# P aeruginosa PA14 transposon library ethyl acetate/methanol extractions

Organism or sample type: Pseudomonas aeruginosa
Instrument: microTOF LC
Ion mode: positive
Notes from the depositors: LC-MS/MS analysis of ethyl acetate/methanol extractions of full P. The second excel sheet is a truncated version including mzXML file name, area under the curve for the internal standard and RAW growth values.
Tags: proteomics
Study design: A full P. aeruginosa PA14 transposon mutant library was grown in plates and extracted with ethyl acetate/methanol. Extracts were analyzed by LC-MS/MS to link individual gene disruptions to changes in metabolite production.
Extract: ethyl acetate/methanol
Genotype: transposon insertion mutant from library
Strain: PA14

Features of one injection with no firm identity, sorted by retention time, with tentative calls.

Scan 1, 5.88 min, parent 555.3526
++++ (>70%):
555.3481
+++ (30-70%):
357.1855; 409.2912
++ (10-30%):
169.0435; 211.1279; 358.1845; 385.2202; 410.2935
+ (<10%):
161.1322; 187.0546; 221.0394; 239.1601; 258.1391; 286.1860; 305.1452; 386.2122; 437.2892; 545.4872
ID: [M+Na]+ of C28H52O9; a weak lead is CCCCCCCCCC(CC(=O)O)OC(=O)CC(CCCCCCC)OC1OC(C)C(O)C(O)C1O or something close to it. Class: Fatty Acyls.
Ranked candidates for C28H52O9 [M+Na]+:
40% CCCCCCCCCC(CC(=O)O)OC(=O)CC(CCCCCCC)OC1OC(C)C(O)C(O)C1O
15% CCCCCCCCCC(CC(=O)OC(CCCCCCC)CC(=O)O)OC1OC(C)C(O)C(O)C1O
45% other
Peak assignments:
m/z 555.3481 C28H52NaO9+ precursor
m/z 409.2912 C22H42NaO5+
m/z 357.1855 C16H30NaO7+
m/z 239.1601 C12H24NaO3+
m/z 211.1279 C10H20NaO3+

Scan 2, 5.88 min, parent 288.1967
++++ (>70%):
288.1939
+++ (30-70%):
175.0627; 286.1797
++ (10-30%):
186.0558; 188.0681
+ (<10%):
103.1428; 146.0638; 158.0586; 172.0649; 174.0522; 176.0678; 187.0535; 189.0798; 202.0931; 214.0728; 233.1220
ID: Composition C18H26NO2+; not identified further.

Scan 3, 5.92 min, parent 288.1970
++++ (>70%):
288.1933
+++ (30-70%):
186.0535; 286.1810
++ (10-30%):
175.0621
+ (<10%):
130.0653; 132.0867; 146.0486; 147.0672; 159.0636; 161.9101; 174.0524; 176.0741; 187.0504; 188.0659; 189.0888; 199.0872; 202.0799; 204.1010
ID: Composition C18H26NO2+; not identified further.

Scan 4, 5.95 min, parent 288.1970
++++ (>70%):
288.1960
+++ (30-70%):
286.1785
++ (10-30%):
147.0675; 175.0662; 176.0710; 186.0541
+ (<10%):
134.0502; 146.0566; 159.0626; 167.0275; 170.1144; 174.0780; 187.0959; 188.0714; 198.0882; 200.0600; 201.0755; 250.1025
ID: Composition C18H26NO2+; not identified further. This scan alone may not settle the call.

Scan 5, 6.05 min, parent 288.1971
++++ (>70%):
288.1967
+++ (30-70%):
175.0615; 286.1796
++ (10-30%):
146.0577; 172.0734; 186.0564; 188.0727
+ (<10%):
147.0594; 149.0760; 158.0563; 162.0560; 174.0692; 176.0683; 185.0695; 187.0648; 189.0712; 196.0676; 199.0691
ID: Composition C18H26NO2+; not identified further.

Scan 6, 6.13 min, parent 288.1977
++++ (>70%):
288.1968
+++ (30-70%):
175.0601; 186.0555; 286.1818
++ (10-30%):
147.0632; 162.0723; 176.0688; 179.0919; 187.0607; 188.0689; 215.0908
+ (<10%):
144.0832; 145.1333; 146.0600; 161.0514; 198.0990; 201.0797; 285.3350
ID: Probably not a sample metabolite as such: calcium adduct ion, CaC17H30N+.

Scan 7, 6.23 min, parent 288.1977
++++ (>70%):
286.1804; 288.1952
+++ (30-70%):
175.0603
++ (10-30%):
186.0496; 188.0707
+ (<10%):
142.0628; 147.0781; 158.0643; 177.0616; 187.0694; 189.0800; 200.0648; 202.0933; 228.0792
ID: Probably not a sample metabolite as such: calcium adduct ion, CaC17H30N+.

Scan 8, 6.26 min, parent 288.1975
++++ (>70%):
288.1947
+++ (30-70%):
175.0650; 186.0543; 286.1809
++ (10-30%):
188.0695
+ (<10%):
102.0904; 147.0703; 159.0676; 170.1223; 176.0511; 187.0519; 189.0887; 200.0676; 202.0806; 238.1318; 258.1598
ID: Probably not a sample metabolite as such: calcium adduct ion, CaC17H30N+.

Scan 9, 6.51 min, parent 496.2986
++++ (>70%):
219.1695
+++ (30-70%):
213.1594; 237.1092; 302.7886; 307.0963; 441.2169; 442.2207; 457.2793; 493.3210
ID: Best ion formula, uncertain: C28H44NNaO3P+. This ion alone may not settle the call.

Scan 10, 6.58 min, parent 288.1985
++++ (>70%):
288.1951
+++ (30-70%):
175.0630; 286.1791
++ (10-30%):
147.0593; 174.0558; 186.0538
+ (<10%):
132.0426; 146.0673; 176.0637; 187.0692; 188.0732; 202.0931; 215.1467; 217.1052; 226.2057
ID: Probably not a sample metabolite as such: calcium adduct ion, CaC17H30N+.

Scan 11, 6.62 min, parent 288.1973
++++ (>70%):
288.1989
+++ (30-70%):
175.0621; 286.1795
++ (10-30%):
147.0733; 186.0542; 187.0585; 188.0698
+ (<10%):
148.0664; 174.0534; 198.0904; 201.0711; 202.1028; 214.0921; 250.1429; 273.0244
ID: Best ion formula, uncertain: C18H26NO2+. This scan alone may not settle the call.

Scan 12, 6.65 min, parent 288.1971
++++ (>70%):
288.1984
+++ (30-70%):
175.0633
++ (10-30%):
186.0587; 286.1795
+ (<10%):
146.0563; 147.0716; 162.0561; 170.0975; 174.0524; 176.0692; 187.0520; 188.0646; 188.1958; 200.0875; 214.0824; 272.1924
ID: Composition C18H26NO2+; not identified further.

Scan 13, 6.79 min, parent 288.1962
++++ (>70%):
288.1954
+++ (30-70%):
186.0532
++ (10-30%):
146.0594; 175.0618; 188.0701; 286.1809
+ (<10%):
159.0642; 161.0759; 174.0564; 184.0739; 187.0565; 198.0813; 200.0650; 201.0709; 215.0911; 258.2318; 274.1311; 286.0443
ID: Best ion formula, uncertain: C18H26NO2+. This scan alone may not settle the call.

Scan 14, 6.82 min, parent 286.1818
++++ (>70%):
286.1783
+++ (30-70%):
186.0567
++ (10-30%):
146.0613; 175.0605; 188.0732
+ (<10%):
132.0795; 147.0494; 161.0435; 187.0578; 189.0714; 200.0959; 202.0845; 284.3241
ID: C18H24NO2+; most likely C18H23NO2 as [M+H]+. No structure assigned.

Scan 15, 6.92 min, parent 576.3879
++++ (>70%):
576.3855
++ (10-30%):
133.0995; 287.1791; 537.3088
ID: [M+H-H2O]+ of C33H55NO8; a weak lead is Discodermolide, C=CC=CC(C)C(OC(N)=O)C(C)C(O)C(C)CC(C)=CC(C)C(O)C(C)C=CC(O)CC1OC(=O)C(C)C(O)C1C or something close to it.
Ranked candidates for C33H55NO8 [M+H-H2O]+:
51% Discodermolide, C=CC=CC(C)C(OC(N)=O)C(C)C(O)C(C)CC(C)=CC(C)C(O)C(C)C=CC(O)CC1OC(=O)C(C)C(O)C1C
49% other
Peak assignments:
m/z 576.3855 C33H54NO7+ precursor
m/z 287.1791 C22H23+
m/z 133.0995 C10H13+

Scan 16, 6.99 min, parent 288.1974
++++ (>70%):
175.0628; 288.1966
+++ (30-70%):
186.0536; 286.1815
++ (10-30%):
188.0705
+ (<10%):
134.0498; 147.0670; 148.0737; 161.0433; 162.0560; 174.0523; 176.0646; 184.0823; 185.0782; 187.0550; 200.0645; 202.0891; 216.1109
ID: Probably not a sample metabolite as such: calcium adduct ion, CaC17H30N+.

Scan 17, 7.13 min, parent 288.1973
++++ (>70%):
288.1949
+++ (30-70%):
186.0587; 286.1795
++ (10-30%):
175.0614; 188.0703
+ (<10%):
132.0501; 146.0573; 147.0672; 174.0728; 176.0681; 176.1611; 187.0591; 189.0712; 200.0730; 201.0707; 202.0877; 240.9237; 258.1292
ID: Probably not a sample metabolite as such: calcium adduct ion, CaC17H30N+.

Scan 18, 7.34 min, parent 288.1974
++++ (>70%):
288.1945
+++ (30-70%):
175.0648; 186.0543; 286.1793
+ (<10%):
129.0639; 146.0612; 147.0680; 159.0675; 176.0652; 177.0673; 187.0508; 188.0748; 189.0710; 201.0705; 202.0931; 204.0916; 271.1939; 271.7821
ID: Probably not a sample metabolite as such: calcium adduct ion, CaC17H30N+.

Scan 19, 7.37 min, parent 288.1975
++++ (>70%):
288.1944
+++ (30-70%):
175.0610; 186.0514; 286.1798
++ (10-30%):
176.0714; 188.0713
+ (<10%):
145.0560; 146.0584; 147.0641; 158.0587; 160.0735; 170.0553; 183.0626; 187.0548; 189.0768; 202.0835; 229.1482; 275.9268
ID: Probably not a sample metabolite as such: calcium adduct ion, CaC17H30N+.

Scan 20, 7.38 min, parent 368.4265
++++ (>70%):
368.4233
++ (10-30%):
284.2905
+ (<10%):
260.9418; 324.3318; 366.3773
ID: Best ion formula, uncertain: C25H54N+.

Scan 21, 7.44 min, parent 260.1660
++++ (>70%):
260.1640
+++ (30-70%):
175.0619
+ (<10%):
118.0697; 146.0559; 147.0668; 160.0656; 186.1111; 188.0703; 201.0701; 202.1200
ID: Tentatively 2-heptyl-3-hydroxy-4(1H)-Quinolone, CCCCCCCc1nc2ccccc2c(O)c1O (C16H21NO2, [M+H]+). Class: Quinolines and derivatives.
Ranked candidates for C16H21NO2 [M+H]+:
61% 2-heptyl-3-hydroxy-4(1H)-Quinolone, CCCCCCCc1nc2ccccc2c(O)c1O
5% 2-heptan-2-yl-3-hydroxy-1H-quinolin-4-one, CCCCCC(C)c1[nH]c2ccccc2c(=O)c1O
34% other
Peak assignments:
m/z 260.1640 C16H22NO2+ precursor
m/z 188.0703 C11H10NO2+

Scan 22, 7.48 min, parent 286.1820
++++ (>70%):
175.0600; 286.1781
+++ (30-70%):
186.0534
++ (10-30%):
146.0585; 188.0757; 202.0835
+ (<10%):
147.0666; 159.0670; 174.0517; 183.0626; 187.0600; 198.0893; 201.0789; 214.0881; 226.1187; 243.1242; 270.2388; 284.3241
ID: C18H24NO2+; most likely C18H23NO2 as [M+H]+. No structure assigned.

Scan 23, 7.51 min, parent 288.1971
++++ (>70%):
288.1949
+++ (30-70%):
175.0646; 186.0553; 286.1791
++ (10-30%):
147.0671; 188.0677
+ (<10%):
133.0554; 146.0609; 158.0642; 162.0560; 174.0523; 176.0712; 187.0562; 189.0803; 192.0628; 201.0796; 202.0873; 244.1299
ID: Composition C18H26NO2+; not identified further.

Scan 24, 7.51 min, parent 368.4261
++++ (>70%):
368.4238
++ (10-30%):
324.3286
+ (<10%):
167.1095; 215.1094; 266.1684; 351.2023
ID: Best ion formula, uncertain: C25H54N+.

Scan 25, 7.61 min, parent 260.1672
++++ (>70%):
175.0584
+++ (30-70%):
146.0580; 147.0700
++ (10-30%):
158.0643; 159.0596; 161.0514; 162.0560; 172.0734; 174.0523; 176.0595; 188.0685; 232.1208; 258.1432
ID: Best ion formula, uncertain: C16H22NO2+.
